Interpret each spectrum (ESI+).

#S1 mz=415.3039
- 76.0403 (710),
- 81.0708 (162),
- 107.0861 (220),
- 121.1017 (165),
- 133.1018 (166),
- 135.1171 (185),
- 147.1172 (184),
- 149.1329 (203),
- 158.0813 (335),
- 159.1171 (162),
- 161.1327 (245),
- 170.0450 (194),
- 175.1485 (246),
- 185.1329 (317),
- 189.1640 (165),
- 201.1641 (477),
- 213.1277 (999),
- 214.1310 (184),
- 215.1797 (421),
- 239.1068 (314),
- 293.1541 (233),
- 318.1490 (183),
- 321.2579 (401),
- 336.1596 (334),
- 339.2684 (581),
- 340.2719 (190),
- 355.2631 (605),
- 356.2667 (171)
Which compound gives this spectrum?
Low-mass fragments fit 161.1327 C12H17+, 159.1171 C12H15+, 149.1329 C11H17+, 147.1172 C11H15+, 135.1171 C10H15+, 133.1018 C10H13+, 121.1017 C9H13+, 107.0861 C8H11+, 81.0708 C6H9+, 76.0403 C2H6NO2+. Elutes at 544 s.

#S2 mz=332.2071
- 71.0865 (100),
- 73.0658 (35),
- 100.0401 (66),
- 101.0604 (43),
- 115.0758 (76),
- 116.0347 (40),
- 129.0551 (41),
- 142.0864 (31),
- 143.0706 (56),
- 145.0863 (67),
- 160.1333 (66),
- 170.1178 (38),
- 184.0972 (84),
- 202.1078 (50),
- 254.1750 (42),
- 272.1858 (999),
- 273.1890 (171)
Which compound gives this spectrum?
Ion C16H30NO6+, likely [M+H]+ of C16H29NO6; structure open. Elutes at 545 s.
Assigned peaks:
71.0865: C5H11+
100.0401: C4H6NO2+
101.0604: C5H9O2+
115.0758: C6H11O2+
129.0551: C6H9O3+
145.0863: C7H13O3+
160.1333: C8H18NO2+
184.0972: C9H14NO3+
202.1078: C9H16NO4+
254.1750: C14H24NO3+ (C2H6O3 lost)
272.1858: C14H26NO4+ (C2H4O2 lost)

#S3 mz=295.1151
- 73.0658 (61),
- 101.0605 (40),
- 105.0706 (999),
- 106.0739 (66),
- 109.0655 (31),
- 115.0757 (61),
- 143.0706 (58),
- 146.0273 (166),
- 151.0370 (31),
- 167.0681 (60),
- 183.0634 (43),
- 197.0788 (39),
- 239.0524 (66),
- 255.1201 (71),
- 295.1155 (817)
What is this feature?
Ion C13H20NaO6+, likely [M+Na]+ of C13H20O6; structure open. Elutes at 547 s.
Assigned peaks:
73.0658: C4H9O+
105.0706: C8H9+
115.0757: C6H11O2+
167.0681: C7H12NaO3+
183.0634: C7H12NaO4+
239.0524: C9H12NaO6+ (C4H8 lost)
295.1155: C13H20NaO6+ precursor

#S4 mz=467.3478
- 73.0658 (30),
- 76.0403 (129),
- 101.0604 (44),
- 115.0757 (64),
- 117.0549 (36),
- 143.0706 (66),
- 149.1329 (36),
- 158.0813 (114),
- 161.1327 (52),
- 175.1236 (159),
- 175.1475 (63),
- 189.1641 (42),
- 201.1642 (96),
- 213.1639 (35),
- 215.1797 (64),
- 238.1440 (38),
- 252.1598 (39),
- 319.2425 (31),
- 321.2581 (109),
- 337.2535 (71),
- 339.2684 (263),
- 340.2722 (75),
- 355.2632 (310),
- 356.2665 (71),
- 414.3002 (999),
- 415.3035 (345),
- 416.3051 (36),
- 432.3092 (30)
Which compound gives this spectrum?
Likely Glycoursodeoxycholic acid, CC(CCC(=O)NCC(=O)O)C1CCC2C3C(O)CC4CC(O)CCC4(C)C3CCC12C or a close isomer (C26H43NO5, [M+NH4]+). Likely class: Steroids and steroid derivatives. Elutes at 547 s.
Assigned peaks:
76.0403: C2H6NO2+
101.0604: C5H9O2+
115.0757: C6H11O2+
158.0813: C7H12NO3+
161.1327: C12H17+
175.1236: C11H15N2+
189.1641: C14H21+
201.1642: C15H21+
215.1797: C16H23+
321.2581: C24H33+
337.2535: C24H33O+
339.2684: C24H35O+
355.2632: C24H35O2+
414.3002: C26H40NO3+ (2 H2O + NH3 lost)

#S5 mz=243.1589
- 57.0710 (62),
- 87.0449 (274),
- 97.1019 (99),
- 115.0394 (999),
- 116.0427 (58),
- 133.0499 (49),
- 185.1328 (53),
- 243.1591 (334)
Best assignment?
Tentative composition C13H23O4+. Elutes at 547 s.
Assigned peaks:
57.0710: C4H9+
87.0449: C4H7O2+
97.1019: C7H13+
115.0394: C5H7O3+
133.0499: C5H9O4+
243.1591: C13H23O4+ precursor

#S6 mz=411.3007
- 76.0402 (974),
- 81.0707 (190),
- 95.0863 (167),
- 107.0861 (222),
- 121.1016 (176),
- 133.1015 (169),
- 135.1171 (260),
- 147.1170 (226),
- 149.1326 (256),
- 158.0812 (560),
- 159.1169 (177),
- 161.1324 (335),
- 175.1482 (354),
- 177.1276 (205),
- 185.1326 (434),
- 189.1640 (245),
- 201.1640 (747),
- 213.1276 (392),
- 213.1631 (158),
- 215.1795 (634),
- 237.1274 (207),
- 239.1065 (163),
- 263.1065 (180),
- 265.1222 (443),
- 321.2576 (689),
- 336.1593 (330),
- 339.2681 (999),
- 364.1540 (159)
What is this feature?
Low-mass fragments fit 161.1324 C12H17+, 159.1169 C12H15+, 149.1326 C11H17+, 147.1170 C11H15+, 135.1171 C10H15+, 133.1015 C10H13+, 121.1016 C9H13+, 107.0861 C8H11+, 95.0863 C7H11+, 81.0707 C6H9+, 76.0402 C2H6NO2+. Candidate ion formulas, none certain: C26H39N2O2+ (84% of fragment height). Elutes at 548 s.

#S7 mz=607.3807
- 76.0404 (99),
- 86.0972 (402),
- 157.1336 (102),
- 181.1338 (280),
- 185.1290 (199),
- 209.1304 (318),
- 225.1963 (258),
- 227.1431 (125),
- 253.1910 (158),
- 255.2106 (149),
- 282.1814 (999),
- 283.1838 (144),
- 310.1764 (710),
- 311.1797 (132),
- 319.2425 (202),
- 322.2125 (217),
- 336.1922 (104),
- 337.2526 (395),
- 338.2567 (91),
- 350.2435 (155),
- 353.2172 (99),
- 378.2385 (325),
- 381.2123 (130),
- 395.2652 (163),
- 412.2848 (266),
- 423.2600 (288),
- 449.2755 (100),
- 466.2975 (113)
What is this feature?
Tentatively fusahexin, CC(C)CC1NC(=O)C(C)NC(=O)C(CC(C)C)NC(=O)C(CC(C)C)NC(=O)C2CCC3OC(C)C(NC1=O)C(=O)N32 or a related isomer (C30H50N6O7, [M+H]+). Elutes at 549 s.
Structure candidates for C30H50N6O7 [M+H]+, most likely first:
fusahexin, CC(C)CC1NC(=O)C(C)NC(=O)C(CC(C)C)NC(=O)C(CC(C)C)NC(=O)C2CCC3OC(C)C(NC1=O)C(=O)N32: 0.39
something else: 0.61
Assigned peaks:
76.0404: C2H6NO2+
86.0972: C5H12N+
157.1336: C8H17N2O+
181.1338: C10H17N2O+
185.1290: C9H17N2O2+
225.1963: C13H25N2O+
227.1431: C16H19O+
253.1910: C14H25N2O2+
255.2106: C19H27+
282.1814: C14H24N3O3+
310.1764: C15H24N3O4+
319.2425: C24H31+
322.2125: C17H28N3O3+
336.1922: C17H26N3O4+
337.2526: C24H33O+
381.2123: C18H29N4O5+
395.2652: C20H35N4O4+
412.2848: C26H38NO3+
423.2600: C21H35N4O5+
449.2755: C23H37N4O5+

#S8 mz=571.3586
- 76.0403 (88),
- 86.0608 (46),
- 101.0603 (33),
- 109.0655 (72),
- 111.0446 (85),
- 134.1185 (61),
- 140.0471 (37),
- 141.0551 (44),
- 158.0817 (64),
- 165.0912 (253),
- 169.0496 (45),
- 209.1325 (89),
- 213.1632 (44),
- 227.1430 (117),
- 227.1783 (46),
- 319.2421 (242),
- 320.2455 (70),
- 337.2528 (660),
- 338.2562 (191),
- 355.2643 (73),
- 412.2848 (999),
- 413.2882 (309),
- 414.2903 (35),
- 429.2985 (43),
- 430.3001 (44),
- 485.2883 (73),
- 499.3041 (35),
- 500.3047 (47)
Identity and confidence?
Tentative composition C29H51N2O9+. Elutes at 550 s.

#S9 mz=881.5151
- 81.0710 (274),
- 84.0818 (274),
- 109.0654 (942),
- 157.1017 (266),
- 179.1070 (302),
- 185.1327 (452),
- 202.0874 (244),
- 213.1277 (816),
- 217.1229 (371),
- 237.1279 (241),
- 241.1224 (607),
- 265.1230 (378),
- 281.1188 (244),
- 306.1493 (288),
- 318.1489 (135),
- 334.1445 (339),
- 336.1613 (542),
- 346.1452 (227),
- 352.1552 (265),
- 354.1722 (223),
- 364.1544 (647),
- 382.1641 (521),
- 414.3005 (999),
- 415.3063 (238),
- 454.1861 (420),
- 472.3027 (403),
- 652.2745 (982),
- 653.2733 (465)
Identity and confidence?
Low-mass fragments fit 157.1017 C12H13+, 109.0654 C7H9O+, 84.0818 C5H10N+. Often a marker: 84.0818 (lysine or pipecolate immonium); isomers are possible. Elutes at 550 s.

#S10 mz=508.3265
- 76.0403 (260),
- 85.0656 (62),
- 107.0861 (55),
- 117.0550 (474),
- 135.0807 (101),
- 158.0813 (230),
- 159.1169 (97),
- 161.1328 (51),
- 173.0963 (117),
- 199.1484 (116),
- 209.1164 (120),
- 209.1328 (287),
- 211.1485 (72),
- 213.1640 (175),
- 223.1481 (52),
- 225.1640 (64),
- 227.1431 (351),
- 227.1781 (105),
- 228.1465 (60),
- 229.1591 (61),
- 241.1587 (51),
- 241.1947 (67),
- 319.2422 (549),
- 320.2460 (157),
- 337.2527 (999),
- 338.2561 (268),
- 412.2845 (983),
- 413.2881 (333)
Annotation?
Ion C28H46NO7+, likely [M+H]+ of C28H45NO7; structure open. Likely class: Steroids and steroid derivatives. Elutes at 550 s.
Assigned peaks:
76.0403: C2H6NO2+
85.0656: C5H9O+
107.0861: C8H11+
117.0550: C5H9O3+
135.0807: C9H11O+
158.0813: C7H12NO3+
159.1169: C12H15+
161.1328: C12H17+
173.0963: C12H13O+
199.1484: C15H19+
209.1328: C16H17+
211.1485: C16H19+
213.1640: C16H21+
223.1481: C17H19+
225.1640: C17H21+
227.1431: C16H19O+
229.1591: C16H21O+
241.1587: C17H21O+
241.1947: C18H25+
412.2845: C26H38NO3+ (C2H8O4 lost)

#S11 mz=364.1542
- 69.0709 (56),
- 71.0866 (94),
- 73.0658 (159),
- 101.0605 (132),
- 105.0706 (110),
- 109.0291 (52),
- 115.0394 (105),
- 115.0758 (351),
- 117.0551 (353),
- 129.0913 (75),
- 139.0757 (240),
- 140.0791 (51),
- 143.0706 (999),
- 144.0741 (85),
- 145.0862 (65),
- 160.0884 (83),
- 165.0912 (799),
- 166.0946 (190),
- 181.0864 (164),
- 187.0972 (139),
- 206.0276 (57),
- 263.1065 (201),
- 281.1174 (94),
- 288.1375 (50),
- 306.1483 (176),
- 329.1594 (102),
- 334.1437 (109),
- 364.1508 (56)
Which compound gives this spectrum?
Composition C22H22NO4+; not identified further. A better scan would help confirm this. Elutes at 551 s.
Assigned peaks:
69.0709: C5H9+
71.0866: C5H11+
73.0658: C4H9O+
101.0605: C5H9O2+
105.0706: C8H9+
109.0291: C6H5O2+
115.0394: C5H7O3+
115.0758: C6H11O2+
117.0551: C5H9O3+
129.0913: C7H13O2+
139.0757: C8H11O2+
145.0862: C7H13O3+
165.0912: C10H13O2+
181.0864: C10H13O3+
187.0972: C9H15O4+
263.1065: C18H15O2+
281.1174: C18H17O3+ (C4H5NO lost)
306.1483: C20H20NO2+ (C2H2O2 lost)
334.1437: C21H20NO3+ (CH2O lost)

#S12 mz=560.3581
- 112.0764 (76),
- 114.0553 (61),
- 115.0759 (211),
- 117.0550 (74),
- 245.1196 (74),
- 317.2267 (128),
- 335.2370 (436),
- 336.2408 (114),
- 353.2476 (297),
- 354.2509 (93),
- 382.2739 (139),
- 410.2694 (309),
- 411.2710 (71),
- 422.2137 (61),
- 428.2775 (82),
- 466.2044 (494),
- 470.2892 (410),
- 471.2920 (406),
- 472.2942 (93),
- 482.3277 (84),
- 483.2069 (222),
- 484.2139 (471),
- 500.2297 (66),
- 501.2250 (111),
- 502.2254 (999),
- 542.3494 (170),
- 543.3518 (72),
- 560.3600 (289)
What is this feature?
Losses from the precursor: H2O to 542.3494. Low-mass fragments fit 117.0550 C5H9O3+, 115.0759 C6H11O2+, 114.0553 C5H8NO2+, 112.0764 C6H10NO+. Elutes at 551 s.

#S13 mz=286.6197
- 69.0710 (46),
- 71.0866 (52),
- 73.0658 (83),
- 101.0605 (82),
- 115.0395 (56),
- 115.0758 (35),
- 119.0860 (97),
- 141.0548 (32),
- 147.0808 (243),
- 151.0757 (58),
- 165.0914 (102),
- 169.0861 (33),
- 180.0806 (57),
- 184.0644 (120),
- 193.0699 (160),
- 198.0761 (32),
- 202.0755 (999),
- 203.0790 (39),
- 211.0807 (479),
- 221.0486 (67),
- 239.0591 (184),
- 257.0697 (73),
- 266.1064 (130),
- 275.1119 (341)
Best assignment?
Unknown. Elutes at 551 s.

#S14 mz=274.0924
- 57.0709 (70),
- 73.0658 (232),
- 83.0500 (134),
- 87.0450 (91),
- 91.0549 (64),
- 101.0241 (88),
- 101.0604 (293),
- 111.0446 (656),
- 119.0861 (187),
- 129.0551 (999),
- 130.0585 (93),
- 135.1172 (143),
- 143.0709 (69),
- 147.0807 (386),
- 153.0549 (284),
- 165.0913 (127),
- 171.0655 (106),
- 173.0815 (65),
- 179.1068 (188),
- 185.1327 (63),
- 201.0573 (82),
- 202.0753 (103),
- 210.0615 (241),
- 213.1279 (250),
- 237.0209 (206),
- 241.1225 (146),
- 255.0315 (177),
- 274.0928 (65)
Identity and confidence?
Candidate ion formulas, none certain: C11H16NO7+ (70% of fragment height). The first would be C11H15NO7 as [M+H]+. If C11H16NO7+: fragment formulas: 210.0615 C6H12NO7+, 173.0815 C8H13O4+, 171.0655 C8H11O4+, 165.0913 C10H13O2+, 153.0549 C8H9O3+, 147.0807 C10H11O+, 129.0551 C6H9O3+, 119.0861 C9H11+, 111.0446 C6H7O2+, 101.0604 C5H9O2+, 101.0241 C4H5O3+, 91.0549 C7H7+, 87.0450 C4H7O2+, 83.0500 C5H7O+, 73.0658 C4H9O+, 57.0709 C4H9+. Elutes at 552 s.

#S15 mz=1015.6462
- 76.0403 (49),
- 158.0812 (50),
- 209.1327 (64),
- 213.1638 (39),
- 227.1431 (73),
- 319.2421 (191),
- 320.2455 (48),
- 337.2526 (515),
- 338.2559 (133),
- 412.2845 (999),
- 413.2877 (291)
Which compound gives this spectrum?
Tentative composition C56H91N2O14+. Likely class: Steroids and steroid derivatives. Elutes at 552 s.
Structure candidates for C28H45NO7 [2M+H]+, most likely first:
CC(=O)OC1CCC2(C)C(C1)CC(O)C1C2CC(O)C2(C)C(C(C)CCC(=O)NCC(=O)O)CCC12 (in silico): 0.07
CC(=O)OC1CC2CC(O)CCC2(C)C2CC(O)C3(C)C(C(C)CCC(=O)NCC(=O)O)CCC3C12 (in silico): 0.05
CC(=O)OC1CC2C(C(O)CC3CC(O)CCC32C)C2CCC(C(C)CCC(=O)NCC(=O)O)C12C (in silico): 0.03
something else: 0.85
Assigned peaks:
76.0403: C2H6NO2+
158.0812: C7H12NO3+
209.1327: C16H17+
227.1431: C16H19O+
319.2421: C24H31+
337.2526: C24H33O+
412.2845: C26H38NO3+

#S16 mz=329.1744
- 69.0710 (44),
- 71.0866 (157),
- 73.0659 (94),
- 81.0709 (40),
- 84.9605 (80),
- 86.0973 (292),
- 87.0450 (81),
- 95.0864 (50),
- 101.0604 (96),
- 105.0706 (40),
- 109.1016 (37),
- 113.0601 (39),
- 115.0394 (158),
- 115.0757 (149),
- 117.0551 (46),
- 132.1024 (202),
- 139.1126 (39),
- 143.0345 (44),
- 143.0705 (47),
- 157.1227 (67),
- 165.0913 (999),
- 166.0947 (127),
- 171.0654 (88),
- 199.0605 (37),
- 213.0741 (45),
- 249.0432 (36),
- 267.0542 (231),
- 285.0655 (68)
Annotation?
Possibly a dimer of the ion at 165.0913. Low-mass fragments fit 157.1227 C9H17O2+, 132.1024 C6H14NO2+, 115.0757 C6H11O2+, 115.0394 C5H7O3+, 101.0604 C5H9O2+, 95.0864 C7H11+, 87.0450 C4H7O2+, 86.0973 C5H12N+. Often a marker: 86.0973 (leucine or isoleucine immonium); isomers are possible. Elutes at 552 s.

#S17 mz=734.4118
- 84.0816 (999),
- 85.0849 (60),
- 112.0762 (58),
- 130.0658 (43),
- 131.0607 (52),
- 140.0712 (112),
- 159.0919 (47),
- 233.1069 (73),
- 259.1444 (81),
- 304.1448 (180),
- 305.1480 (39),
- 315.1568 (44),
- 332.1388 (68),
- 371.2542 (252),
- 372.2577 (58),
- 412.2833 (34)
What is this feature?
Low-mass fragments fit 140.0712 C7H10NO2+, 131.0607 C8H7N2+, 112.0762 C6H10NO+, 84.0816 C5H10N+. Often a marker: 84.0816 (lysine or pipecolate immonium); isomers are possible. Elutes at 552 s.

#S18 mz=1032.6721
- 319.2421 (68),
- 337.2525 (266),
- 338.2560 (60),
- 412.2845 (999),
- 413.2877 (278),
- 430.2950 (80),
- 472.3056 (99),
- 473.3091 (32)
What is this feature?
Ion C56H94N3O14+, likely [2M+NH4]+ of C28H45NO7; structure open. Likely class: Steroids and steroid derivatives. This ion alone may not settle the call. Elutes at 552 s.
Assigned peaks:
319.2421: C24H31+
337.2525: C24H33O+
412.2845: C26H38NO3+
430.2950: C26H40NO4+
472.3056: C28H42NO5+

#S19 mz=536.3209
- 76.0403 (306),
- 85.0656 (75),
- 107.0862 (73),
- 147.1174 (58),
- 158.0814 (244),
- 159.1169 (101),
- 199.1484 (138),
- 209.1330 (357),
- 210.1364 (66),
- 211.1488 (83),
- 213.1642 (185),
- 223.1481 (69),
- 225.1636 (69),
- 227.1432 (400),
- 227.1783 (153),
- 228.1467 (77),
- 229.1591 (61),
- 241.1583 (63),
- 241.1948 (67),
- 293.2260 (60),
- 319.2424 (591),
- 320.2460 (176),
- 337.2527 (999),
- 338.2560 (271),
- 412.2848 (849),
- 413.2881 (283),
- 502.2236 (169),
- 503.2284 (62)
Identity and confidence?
Low-mass fragments fit 159.1169 C12H15+, 147.1174 C11H15+, 107.0862 C8H11+, 85.0656 C5H9O+. Elutes at 553 s.

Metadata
Organism or sample type: Fusarium fujikuroi
Mass spectrometer: Q Exactive
Treatment: unconditioned medium control
Medium: high-nitrogen ICI medium (60 mM NH4NO3)
Material: culture extract
Title: Fusarium
